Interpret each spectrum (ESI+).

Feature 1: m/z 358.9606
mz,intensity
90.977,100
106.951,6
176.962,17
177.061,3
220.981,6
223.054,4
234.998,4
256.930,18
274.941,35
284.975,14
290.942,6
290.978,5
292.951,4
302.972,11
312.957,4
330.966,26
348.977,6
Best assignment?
Tentative composition C12H8O9PS+. RT = 34 s

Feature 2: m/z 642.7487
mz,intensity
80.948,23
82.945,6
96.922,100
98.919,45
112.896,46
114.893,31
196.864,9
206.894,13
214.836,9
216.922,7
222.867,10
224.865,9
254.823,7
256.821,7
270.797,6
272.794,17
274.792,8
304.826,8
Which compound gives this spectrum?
Likely inorganic or metal-containing ion. Confidence 0.65. RT = 36 s

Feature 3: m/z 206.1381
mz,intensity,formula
60.081,12,C3H10N+
87.044,10,C4H7O2+
98.060,8,C5H8NO+
101.060,19,C5H9O2+
116.070,8,C5H10NO2+ (loss of C4H10O2)
120.065,8,C4H10NO3+ (loss of C5H10O)
128.071,8,C6H10NO2+ (loss of C3H10O2)
130.123,9,C7H16NO+ (loss of C2H4O3)
142.050,8,
142.086,17,C7H12NO2+ (loss of C2H8O2)
144.102,16,C7H14NO2+ (loss of C2H6O2)
146.044,10,
146.081,11,C6H12NO3+ (loss of C3H8O)
160.097,32,C7H14NO3+ (loss of C2H6O)
170.081,11,
187.107,7,
188.092,20,
206.138,100,precursor
Identity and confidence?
Tentative composition C9H20NO4+. Confidence 0.76. RT = 40 s

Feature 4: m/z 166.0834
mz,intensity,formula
57.034,12,C3H5O+
59.049,1,C3H7O+
74.024,2,C2H4NO2+ (loss of C5H9Na)
75.044,13,C3H7O2+ (loss of C4H6NNa)
80.049,1,C5H6N+ (loss of C2H7NaO2)
87.044,2,C4H7O2+ (loss of C3H6NNa)
93.055,3,
100.112,2,
101.060,1,C5H9O2+ (loss of C2H4NNa)
119.070,1,
121.065,1,
131.070,1,
137.060,2,
138.055,1,
149.027,1,
149.060,2,
149.081,1,
166.084,100,precursor
Identity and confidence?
C7H13NNaO2+; most likely C7H13NO2 as [M+Na]+. No structure assigned. Confidence 0.70. RT = 42 s.
Candidates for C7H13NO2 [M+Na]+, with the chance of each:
  1-Aminocyclohexanecarboxylic acid, NC1(C(=O)O)CCCCC1 (13%)
  other (87%)

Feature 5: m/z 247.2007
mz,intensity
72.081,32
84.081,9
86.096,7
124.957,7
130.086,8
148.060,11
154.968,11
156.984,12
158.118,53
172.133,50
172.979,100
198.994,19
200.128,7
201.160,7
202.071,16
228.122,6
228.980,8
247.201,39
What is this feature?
Small ions: 172.133 C9H18NO2+, 158.118 C8H16NO2+, 130.086 C6H12NO2+, 86.096 C5H12N+, 84.081 C5H10N+, 72.081 C4H10N+. RT = 45 s

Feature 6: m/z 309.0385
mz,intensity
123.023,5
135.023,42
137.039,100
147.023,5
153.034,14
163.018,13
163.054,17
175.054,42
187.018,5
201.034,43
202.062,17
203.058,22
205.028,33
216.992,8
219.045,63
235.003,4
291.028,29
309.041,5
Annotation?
Tentative formulas, best first: C9H15N2O6P2+, score 0.40. Losses from the precursor: H2O to 291.028. RT = 50 s

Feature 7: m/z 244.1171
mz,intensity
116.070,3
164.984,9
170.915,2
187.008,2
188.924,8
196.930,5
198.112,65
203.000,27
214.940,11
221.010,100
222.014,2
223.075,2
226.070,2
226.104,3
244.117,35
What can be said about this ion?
Tentative composition C11H18NO5+. Some main peaks are unassigned, so the spectrum may be mixed. RT = 59 s

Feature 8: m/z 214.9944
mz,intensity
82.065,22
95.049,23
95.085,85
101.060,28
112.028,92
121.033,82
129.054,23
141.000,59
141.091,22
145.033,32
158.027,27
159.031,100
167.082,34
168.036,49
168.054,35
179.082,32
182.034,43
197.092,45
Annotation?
No annotation. RT = 79 s

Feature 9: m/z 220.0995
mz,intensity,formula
56.050,13,C3H6N+
61.011,5,C2H5S+
73.011,6,C3H5S+
74.060,11,C3H8NO+
81.000,3,CH5O2S+
101.060,9,C5H9O2+
104.053,10,C4H10NS+
105.037,3,C4H9OS+
118.086,3,C5H12NO2+
120.048,4,C4H10NOS+
128.071,3,C6H10NO2+ (loss of C3H8OS)
136.076,8,C8H10NO+ (loss of CH8O2S)
144.102,2,C7H14NO2+ (loss of C2H4OS)
154.086,6,C8H12NO2+ (loss of CH6OS)
164.984,3,
184.079,3,C9H14NOS+ (loss of 2 H2O)
202.089,17,C9H16NO2S+ (loss of H2O)
220.100,100,precursor
Best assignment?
C9H18NO3S+; most likely C9H17NO3S as [M+H]+. No structure assigned. Class: Carboxylic acids and derivatives. Confidence 0.73. RT = 86 s

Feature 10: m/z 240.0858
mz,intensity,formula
55.055,9,C4H7+
83.049,4,C5H7O+
89.060,6,C4H9O2+
101.060,26,C5H9O2+
140.034,100,C6H6NO3+
146.974,2,
164.984,38,
165.987,4,
191.000,4,
194.081,6,C10H12NO3+ (loss of CH2O2)
206.995,5,
221.011,6,
240.086,14,precursor
What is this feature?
Tentative composition C11H14NO5+. Confidence 0.60. RT = 88 s

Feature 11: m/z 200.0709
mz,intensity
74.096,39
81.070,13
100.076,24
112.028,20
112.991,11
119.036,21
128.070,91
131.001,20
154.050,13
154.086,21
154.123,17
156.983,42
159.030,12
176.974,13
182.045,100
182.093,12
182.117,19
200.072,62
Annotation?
Ion formula C7H15NNaO2S+; adduct and structure open. This ion alone may not settle the call. RT = 93 s

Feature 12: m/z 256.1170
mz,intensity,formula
55.055,6,C4H7+
57.070,3,C4H9+
69.070,3,C5H9+
83.085,4,C6H11+
87.044,5,C4H7O2+
101.060,18,C5H9O2+
138.055,8,C7H8NO2+
156.065,32,C7H10NO3+
170.081,7,C8H12NO3+ (loss of C4H6O2)
194.081,5,C10H12NO3+ (loss of C2H6O2)
210.112,7,C11H16NO3+ (loss of CH2O2)
210.160,4,
213.098,5,
214.986,8,
229.005,6,
232.997,19,
238.107,16,C12H16NO4+ (loss of H2O)
256.118,100,precursor
What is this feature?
C12H18NO5+; most likely C12H17NO5 as [M+H]+. No structure assigned. Confidence 0.82. RT = 94 s

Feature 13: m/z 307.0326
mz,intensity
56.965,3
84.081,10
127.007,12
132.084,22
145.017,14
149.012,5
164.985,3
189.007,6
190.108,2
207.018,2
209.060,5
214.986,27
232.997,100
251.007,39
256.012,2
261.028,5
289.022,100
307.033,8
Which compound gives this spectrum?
Likely metal adduct ion. Confidence 0.63. RT = 96 s

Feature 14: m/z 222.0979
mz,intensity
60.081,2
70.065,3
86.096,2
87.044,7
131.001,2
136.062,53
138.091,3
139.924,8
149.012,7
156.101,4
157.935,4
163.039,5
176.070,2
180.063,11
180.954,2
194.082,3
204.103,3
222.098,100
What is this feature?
Small ions: 136.062 C5H6N5+, 87.044 C4H7O2+, 70.065 C4H8N+. Often a marker: 136.062 (protonated adenine); isomers are possible. RT = 131 s

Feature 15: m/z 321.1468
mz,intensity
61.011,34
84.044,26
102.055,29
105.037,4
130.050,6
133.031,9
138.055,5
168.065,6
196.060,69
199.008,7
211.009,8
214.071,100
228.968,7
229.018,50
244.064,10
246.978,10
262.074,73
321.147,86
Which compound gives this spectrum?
Tentative formulas, best first: C13H25N2O5S+, score 0.42. Losses from the precursor: C3H9N to 262.074. Small ions: 130.050 C5H8NO3+, 102.055 C4H8NO2+, 84.044 C4H6NO+. Often a marker: 84.044 (glutamate or glutamine fragment); isomers are possible. RT = 131 s

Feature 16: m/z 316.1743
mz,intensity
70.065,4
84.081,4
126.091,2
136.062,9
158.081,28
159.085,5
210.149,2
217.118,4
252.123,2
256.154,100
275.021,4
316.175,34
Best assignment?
Tentative formulas, best first: C15H26NO6+, score 0.75. If C15H26NO6+: assigned ions: 256.154 C13H22NO4+, 158.081 C7H12NO3+, 70.065 C4H8N+. Losses from the precursor: C2H4O2 to 256.154. RT = 132 s

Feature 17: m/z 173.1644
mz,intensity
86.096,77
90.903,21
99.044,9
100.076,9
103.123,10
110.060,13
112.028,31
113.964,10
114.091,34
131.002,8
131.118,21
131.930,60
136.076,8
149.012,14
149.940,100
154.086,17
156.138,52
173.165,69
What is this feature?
Ion formula C9H21N2O+; adduct and structure open. A better scan would help confirm this. Some main peaks are unassigned, so the spectrum may be mixed. RT = 134 s

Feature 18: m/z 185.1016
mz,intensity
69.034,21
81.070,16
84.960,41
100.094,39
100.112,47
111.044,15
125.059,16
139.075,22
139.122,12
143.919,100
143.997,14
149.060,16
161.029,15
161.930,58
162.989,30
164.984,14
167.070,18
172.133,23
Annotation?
Small ions: 69.034 C4H5O+. RT = 136 s

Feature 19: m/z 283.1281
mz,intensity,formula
84.081,4,
85.065,3,
95.085,3,
135.055,3,
148.112,15,C10H14N+
152.057,4,
152.071,5,C8H10NO2+
176.107,27,C11H14NO+
192.102,5,C11H14NO2+ (loss of C2H5NO3)
219.113,47,C12H15N2O2+ (loss of CH2O2 + H2O)
220.096,48,C12H14NO3+ (loss of CH5NO2)
237.123,5,C12H17N2O3+ (loss of CH2O2)
238.107,68,C12H16NO4+ (loss of CH3NO)
239.139,4,
240.123,37,C12H18NO4+ (loss of HNCO)
265.118,67,C13H17N2O4+ (loss of H2O)
266.102,100,C13H16NO5+ (loss of NH3)
283.128,19,precursor
What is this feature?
C13H19N2O5+; most likely C13H18N2O5 as [M+H]+. No structure assigned. Confidence 0.83. RT = 137 s

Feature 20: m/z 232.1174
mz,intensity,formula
70.065,8,C4H8N+
84.081,47,C5H10N+
85.028,9,C4H5O2+
85.065,15,C5H9O+
86.096,5,C5H12N+
102.055,16,C4H8NO2+
129.102,57,
130.086,27,C6H12NO2+
130.105,6,
140.106,16,C8H14NO+ (loss of C2H4O4)
147.113,23,
149.012,11,
151.977,5,
162.989,5,
186.112,100,C9H16NO3+ (loss of CH2O2)
201.005,10,
214.107,15,C10H16NO4+ (loss of H2O)
232.118,12,precursor
Best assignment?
C10H18NO5+; most likely C10H17NO5 as [M+H]+. No structure assigned. Class: Carboxylic acids and derivatives. Confidence 0.79. RT = 146 s

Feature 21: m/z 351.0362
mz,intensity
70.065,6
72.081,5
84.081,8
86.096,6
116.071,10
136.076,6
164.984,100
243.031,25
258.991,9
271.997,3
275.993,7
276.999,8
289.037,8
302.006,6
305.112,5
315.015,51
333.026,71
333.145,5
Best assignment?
Tentative formulas, best first: C15H12ClN2O6+, score 0.63. The first would be C15H11ClN2O6 as [M+H]+. If C15H12ClN2O6+: main product ions: 333.026 C15H10ClN2O5+, 315.015 C15H8ClN2O4+, 289.037 C14H10ClN2O3+, 243.031 C13H8ClN2O+. Losses from the precursor: H2O to 333.026, 2 H2O to 315.015. RT = 152 s

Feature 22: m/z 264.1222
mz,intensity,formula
86.096,43,C5H12N+
87.100,6,
93.070,17,C7H9+
110.096,24,C7H12N+
120.081,8,C8H10N+
128.070,26,C6H10NO2+
131.001,8,
146.027,54,
147.030,7,
149.012,24,
166.086,10,C9H12NO2+ (loss of C5H6O2)
167.022,7,
179.015,6,
217.162,6,
218.117,68,C13H16NO2+ (loss of CH2O2)
223.049,15,
246.074,6,
264.122,100,precursor
Which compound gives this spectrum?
Tentative composition C14H18NO4+. Confidence 0.89. RT = 158 s

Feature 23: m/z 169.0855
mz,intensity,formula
57.034,14,C3H5O+
67.054,5,C5H7+
81.070,10,C6H9+ (loss of C3H4O3)
95.049,13,C6H7O+ (loss of C3H6O2)
95.085,14,C7H11+ (loss of C2H2O3)
105.070,23,C8H9+ (loss of CH2O2 + H2O)
107.049,5,C7H7O+ (loss of C2H6O2)
109.065,46,C7H9O+ (loss of C2H4O2)
113.060,49,C6H9O2+ (loss of C3H4O)
115.087,6,
123.080,58,C8H11O+ (loss of CH2O2)
127.075,8,C7H11O2+ (loss of C2H2O)
128.951,8,
133.065,10,C9H9O+ (loss of 2 H2O)
146.974,10,
149.013,5,
151.075,35,C9H11O2+ (loss of H2O)
169.086,100,precursor
What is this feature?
Ion formula C9H13O3+; adduct and structure open. A better scan would help confirm this. Confidence 0.98. RT = 160 s

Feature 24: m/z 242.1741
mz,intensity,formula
69.070,3,
82.065,12,C5H8N+
84.081,9,C5H10N+
85.065,7,C5H9O+
111.055,4,
129.102,15,
144.080,10,C10H10N+ (loss of C3H14O3)
154.086,6,C8H12NO2+ (loss of C5H12O)
156.984,2,
162.055,7,
178.085,3,
178.159,4,
195.113,5,
196.097,5,
197.165,12,
224.092,8,
224.164,100,C13H22NO2+ (loss of H2O)
242.175,68,precursor
Annotation?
C13H24NO3+; most likely C13H23NO3 as [M+H]+. No structure assigned. Confidence 0.89. RT = 161 s

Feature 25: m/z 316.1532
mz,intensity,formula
55.054,2,
70.065,14,C4H8N+
84.081,10,C5H10N+
86.096,85,C5H12N+
101.060,8,C5H9O2+
116.071,36,C5H10NO2+
125.096,3,
157.098,8,
159.116,3,
173.129,25,
199.180,28,
203.139,6,
216.102,24,C13H14NO2+
216.121,3,
229.153,7,
256.154,3,
285.136,6,
316.153,100,precursor
What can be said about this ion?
Ion formula C18H22NO4+; adduct and structure open. A better scan would help confirm this. Confidence 0.92. RT = 164 s

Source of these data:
Source: Gorilla gorilla
Instrument: Q Exactive
Material: feces
Method: LC-MS/MS, Q Exactive, DDA
Extract: 50% methanol
Dataset: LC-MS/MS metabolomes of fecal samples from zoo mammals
